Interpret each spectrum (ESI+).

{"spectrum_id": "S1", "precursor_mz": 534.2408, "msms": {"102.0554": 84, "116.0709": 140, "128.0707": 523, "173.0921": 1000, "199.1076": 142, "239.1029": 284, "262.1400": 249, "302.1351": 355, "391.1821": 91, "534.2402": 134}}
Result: Small ions: 173.0921 C7H13N2O3+, 116.0709 C5H10NO2+, 102.0554 C4H8NO2+. No formula scored well. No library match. Elutes at 134 s.

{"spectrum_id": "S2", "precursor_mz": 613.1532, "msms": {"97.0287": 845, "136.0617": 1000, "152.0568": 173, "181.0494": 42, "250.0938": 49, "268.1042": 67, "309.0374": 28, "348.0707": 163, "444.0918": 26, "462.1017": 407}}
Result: Likely formula C20H25N10O11P ([M+H]+, ion C20H26N10O11P+). Class: Purine nucleotides. Confidence 0.98. Elutes at 134 s.
Annotated peaks: m/z 97.0287 C5H5O2+; m/z 136.0617 C5H6N5+; m/z 152.0568 C5H6N5O+
Possible structures for C20H25N10O11P [M+H]+ (probability): Nc1nc2c(ncn2C2OC(CO)C(OP(=O)(O)OCC3OC(n4cnc5c(N)ncnc54)C(O)C3O)C2O)c(=O)[nH]1 (0.14); Nc1nc2c(ncn2C2OC(CO)C(O)C2OP(=O)(O)OCC2OC(n3cnc4c(N)ncnc43)C(O)C2O)c(=O)[nH]1 (0.10); Nc1nc2c(ncn2C2OC(COP(=O)(O)OC3C(CO)OC(n4cnc5c(N)ncnc54)C3O)C(O)C2O)c(=O)[nH]1 (0.08); other (0.68)

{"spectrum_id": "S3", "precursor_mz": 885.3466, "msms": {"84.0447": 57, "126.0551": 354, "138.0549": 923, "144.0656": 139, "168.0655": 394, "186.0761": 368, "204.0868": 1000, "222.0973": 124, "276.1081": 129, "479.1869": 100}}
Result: Small ions: 144.0656 C6H10NO3+, 84.0447 C4H6NO+. No formula scored well. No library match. Elutes at 134 s.

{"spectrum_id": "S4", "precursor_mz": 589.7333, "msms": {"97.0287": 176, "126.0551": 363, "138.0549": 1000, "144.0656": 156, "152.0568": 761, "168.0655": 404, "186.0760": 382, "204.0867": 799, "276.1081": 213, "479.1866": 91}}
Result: Small ions: 144.0656 C6H10NO3+, 97.0287 C5H5O2+. No formula scored well. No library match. Elutes at 135 s.

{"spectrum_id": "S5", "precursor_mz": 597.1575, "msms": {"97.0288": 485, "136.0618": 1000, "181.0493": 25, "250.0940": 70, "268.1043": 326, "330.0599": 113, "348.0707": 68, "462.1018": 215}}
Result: Tentatively Nc1ncnc2c1ncn2C1OC(COP(=O)(O)OC2C(CO)OC(n3cnc4c(N)ncnc43)C2O)C(O)C1O or a related isomer (C20H25N10O10P, [M+H]+). Class: Purine nucleotides. Confidence 0.52. Elutes at 135 s.
Annotated peaks: m/z 97.0288 C5H5O2+; m/z 136.0618 C5H6N5+
Possible structures for C20H25N10O10P [M+H]+ (probability): Nc1ncnc2c1ncn2C1OC(COP(=O)(O)OC2C(CO)OC(n3cnc4c(N)ncnc43)C2O)C(O)C1O (0.32); Nc1ncnc2c1ncn2C1OC(COP(=O)(O)OC2C(O)C(CO)OC2n2cnc3c(N)ncnc32)C(O)C1O (0.10); Nc1ncnc2c1ncn2C1OC(COP(=O)(O)OCC2OC(n3cnc4c(N)ncnc43)C(O)C2O)C(O)C1O (0.04); COC1OC(n2cnc3c(N)ncnc32)C(O)C1OP(=O)(O)OCC1OC(n2cnc3c(N)ncnc32)C(O)C1O (0.04); other (0.50)

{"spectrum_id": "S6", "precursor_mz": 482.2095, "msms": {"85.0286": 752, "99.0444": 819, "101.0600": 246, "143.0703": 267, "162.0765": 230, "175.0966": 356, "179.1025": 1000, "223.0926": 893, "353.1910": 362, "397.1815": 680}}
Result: Small ions: 101.0600 C5H9O2+, 99.0444 C5H7O2+, 85.0286 C4H5O2+. No formula scored well. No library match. Elutes at 136 s.

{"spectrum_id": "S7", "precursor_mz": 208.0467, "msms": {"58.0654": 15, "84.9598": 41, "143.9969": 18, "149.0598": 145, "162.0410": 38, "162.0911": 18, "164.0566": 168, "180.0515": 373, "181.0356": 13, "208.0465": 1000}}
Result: Tentatively Pterin-6-carboxylic acid, N=c1nc(O)c2nc(C(=O)O)cnc2[nH]1 or a related isomer (C7H5N5O3, [M+H]+). Confidence 0.51. Elutes at 137 s.
Annotated peaks: m/z 162.0410 C6H4N5O+; m/z 164.0566 C6H6N5O+; m/z 180.0515 C6H6N5O2+; m/z 208.0465 C7H6N5O3+ (precursor)
Possible structures for C7H5N5O3 [M+H]+ (probability): Pterin-6-carboxylic acid, N=c1nc(O)c2nc(C(=O)O)cnc2[nH]1 (0.45); 2-amino-4-hydroxypteridine-7-carboxylic acid, Nc1nc(O)c2ncc(C(=O)O)nc2n1 (0.36); 2-[(6-oxopurin-2-ylidene)amino]acetic acid, O=C(O)CNC1=NC(=O)C2=NC=NC2=N1 (0.05); 4-amino-7-oxo-8H-pteridine-6-carboxylic acid, Nc1ncnc2[nH]c(=O)c(C(=O)O)nc12 (0.03); other (0.11)

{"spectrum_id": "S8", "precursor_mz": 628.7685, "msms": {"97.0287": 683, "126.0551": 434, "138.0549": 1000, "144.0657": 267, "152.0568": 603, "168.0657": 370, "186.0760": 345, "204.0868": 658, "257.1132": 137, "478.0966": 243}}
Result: Small ions: 144.0657 C6H10NO3+, 97.0287 C5H5O2+. No formula scored well. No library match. Elutes at 137 s.

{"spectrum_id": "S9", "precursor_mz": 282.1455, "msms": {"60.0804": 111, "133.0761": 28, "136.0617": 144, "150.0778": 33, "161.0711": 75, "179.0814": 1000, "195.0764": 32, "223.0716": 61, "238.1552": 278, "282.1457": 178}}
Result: Tentative composition C13H20N3O4+. Confidence 0.67. Elutes at 138 s.
Annotated peaks: m/z 60.0804 C3H10N+; m/z 161.0711 C9H9N2O+; m/z 179.0814 C9H11N2O2+; m/z 223.0716 C10H11N2O4+; m/z 238.1552 C12H20N3O2+; m/z 282.1457 C13H20N3O4+ (precursor)

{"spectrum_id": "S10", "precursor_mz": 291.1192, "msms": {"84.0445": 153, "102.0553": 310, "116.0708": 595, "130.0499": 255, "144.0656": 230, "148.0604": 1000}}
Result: Tentatively CC(O)C(=O)NC(C)C(=O)NC(CCC(=O)O)C(=O)O or a related isomer (C11H18N2O7, [M+H]+). Class: Carboxylic acids and derivatives. Confidence 0.69. Elutes at 139 s.
Annotated peaks: m/z 84.0445 C4H6NO+; m/z 102.0553 C4H8NO2+; m/z 116.0708 C5H10NO2+; m/z 130.0499 C5H8NO3+; m/z 144.0656 C6H10NO3+; m/z 148.0604 C5H10NO4+
Possible structures for C11H18N2O7 [M+H]+ (probability): CC(O)C(=O)NC(C)C(=O)NC(CCC(=O)O)C(=O)O (0.69); other (0.31)

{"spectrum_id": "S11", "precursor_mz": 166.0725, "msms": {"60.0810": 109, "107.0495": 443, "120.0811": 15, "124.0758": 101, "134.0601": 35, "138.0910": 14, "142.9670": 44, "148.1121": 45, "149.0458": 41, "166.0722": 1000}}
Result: Tentative composition C6H8N5O+. This scan alone may not settle the call. Elutes at 139 s.

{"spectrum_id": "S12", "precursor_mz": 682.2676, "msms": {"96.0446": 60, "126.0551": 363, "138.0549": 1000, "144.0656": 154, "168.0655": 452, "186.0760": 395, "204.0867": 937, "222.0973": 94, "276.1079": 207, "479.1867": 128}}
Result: Tentatively CC(=O)NC1C(O)OC(CO)C(OC2OC(CO)C(OC3OC(CO)C(O)C(O)C3NC(C)=O)C(OC(C)C(=O)O)C2NC(C)=O)C1O (C27H45N3O18, [M+H-H2O]+). Confidence 0.50. Elutes at 140 s.
Annotated peaks: m/z 96.0446 C5H6NO+; m/z 126.0551 C6H8NO2+; m/z 138.0549 C7H8NO2+; m/z 144.0656 C6H10NO3+; m/z 168.0655 C8H10NO3+; m/z 186.0760 C8H12NO4+; m/z 204.0867 C8H14NO5+; m/z 222.0973 C8H16NO6+; m/z 276.1079 C11H18NO7+; m/z 479.1867 C19H31N2O12+
Possible structures for C27H45N3O18 [M+H-H2O]+ (probability): CC(=O)NC1C(O)OC(CO)C(OC2OC(CO)C(OC3OC(CO)C(O)C(O)C3NC(C)=O)C(OC(C)C(=O)O)C2NC(C)=O)C1O (0.50); other (0.50)

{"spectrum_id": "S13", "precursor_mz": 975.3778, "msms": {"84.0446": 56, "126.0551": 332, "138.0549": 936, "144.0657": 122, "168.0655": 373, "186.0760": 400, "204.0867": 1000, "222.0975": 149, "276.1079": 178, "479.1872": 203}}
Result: Tentatively CC(=O)NC1C(O)OC(CO)C(OC2OC(CO)C(OC3OC(CO)C(OC4OC(CO)C(O)C(OC(C)C(=O)O)C4NC(C)=O)C(O)C3NC(C)=O)C(OC(C)C(=O)O)C2NC(C)=O)C1O or a related isomer (C38H62N4O25, [M+H]+). Class: Organooxygen compounds. Confidence 0.51. Elutes at 140 s.
Annotated peaks: m/z 84.0446 C4H6NO+; m/z 126.0551 C6H8NO2+; m/z 138.0549 C7H8NO2+; m/z 144.0657 C6H10NO3+; m/z 168.0655 C8H10NO3+; m/z 186.0760 C8H12NO4+; m/z 204.0867 C8H14NO5+; m/z 222.0975 C8H16NO6+; m/z 276.1079 C11H18NO7+
Possible structures for C38H62N4O25 [M+H]+ (probability): CC(=O)NC1C(O)OC(CO)C(OC2OC(CO)C(OC3OC(CO)C(OC4OC(CO)C(O)C(OC(C)C(=O)O)C4NC(C)=O)C(O)C3NC(C)=O)C(OC(C)C(=O)O)C2NC(C)=O)C1O (0.25); opyranose, CC(=O)NC1C(OC2C(CO)OC(OC3C(CO)OC(OC4C(CO)OC(O)C(NC(C)=O)C4OC(C)C(=O)O)C(NC(C)=O)C3O)C(NC(C)=O)C2OC(C)C(=O)O)OC(CO)C(O)C1O (0.20); CC(=O)NC1C(O)OC(CO)C(OC2OC(CO)C(OC3OC(CO)C(OC4OC(CO)C(O)C(OC(=O)C(C)O)C4NC(C)=O)C(O)C3NC(C)=O)C(OC(=O)C(C)O)C2NC(C)=O)C1O (0.09); other (0.46)

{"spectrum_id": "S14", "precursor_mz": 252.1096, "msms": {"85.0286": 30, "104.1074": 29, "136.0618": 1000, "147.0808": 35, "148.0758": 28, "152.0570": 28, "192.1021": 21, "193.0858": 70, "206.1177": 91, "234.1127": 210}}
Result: Tentative composition C9H18NO7+. This scan alone may not settle the call. Elutes at 141 s.

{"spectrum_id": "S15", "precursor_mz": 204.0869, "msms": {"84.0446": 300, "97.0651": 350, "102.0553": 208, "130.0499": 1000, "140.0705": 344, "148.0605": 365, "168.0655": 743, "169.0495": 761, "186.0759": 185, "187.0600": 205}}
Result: Likely formula C8H13NO5 ([M+H]+, ion C8H14NO5+). Confidence 0.84. Elutes at 141 s.
Annotated peaks: m/z 84.0446 C4H6NO+; m/z 97.0651 C6H9O+; m/z 102.0553 C4H8NO2+; m/z 130.0499 C5H8NO3+; m/z 140.0705 C7H10NO2+; m/z 148.0605 C5H10NO4+; m/z 168.0655 C8H10NO3+; m/z 169.0495 C8H9O4+; m/z 186.0759 C8H12NO4+; m/z 187.0600 C8H11O5+

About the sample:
Study organism: Cyanobacteria
Mass spectrometer: Q Exactive
Preparation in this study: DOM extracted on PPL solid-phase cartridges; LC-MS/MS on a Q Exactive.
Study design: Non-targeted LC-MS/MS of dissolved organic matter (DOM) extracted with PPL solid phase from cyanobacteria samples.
Material: dissolved organic matter PPL extract
Extract: PPL solid phase extraction
Title: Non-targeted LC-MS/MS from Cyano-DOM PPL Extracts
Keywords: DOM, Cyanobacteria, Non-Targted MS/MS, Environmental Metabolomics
